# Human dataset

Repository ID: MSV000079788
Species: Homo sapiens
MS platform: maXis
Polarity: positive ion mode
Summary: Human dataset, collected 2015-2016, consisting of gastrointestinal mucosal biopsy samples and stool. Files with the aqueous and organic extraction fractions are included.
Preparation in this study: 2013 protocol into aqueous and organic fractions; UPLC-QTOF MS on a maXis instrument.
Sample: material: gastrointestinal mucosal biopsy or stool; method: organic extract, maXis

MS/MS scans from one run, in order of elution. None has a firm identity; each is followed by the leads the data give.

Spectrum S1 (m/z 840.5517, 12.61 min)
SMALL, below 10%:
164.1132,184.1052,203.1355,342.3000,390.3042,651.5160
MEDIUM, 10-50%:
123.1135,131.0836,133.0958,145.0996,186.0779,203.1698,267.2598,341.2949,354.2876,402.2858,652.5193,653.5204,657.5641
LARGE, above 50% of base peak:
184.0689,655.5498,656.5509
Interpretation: Fragments with one fitting formula: 133.0958 C5H13N2O2+.

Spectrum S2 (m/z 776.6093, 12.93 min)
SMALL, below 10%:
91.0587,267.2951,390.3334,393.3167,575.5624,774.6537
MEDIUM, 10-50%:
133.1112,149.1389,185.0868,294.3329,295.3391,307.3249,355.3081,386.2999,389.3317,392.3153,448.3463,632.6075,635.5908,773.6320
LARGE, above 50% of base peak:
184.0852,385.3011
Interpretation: Losses from the precursor: C2H8NO4P to 635.5908. Fragments with one fitting formula: 149.1389 C5H17N4O+.

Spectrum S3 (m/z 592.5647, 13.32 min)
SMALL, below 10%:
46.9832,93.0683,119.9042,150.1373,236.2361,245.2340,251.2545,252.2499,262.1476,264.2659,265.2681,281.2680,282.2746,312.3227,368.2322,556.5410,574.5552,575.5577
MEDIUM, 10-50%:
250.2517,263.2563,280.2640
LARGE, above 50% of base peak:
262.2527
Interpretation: A weak lead: Cer 38:2;O2, C38H73NO3, [M+H]+. (p = 0.68)

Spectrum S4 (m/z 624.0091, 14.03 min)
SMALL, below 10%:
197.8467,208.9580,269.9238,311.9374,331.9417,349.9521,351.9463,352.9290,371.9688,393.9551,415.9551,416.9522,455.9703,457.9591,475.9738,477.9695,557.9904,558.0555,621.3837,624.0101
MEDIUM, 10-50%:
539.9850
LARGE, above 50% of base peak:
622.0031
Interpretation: Likely inorganic or metal-containing ion. (p = 0.80)
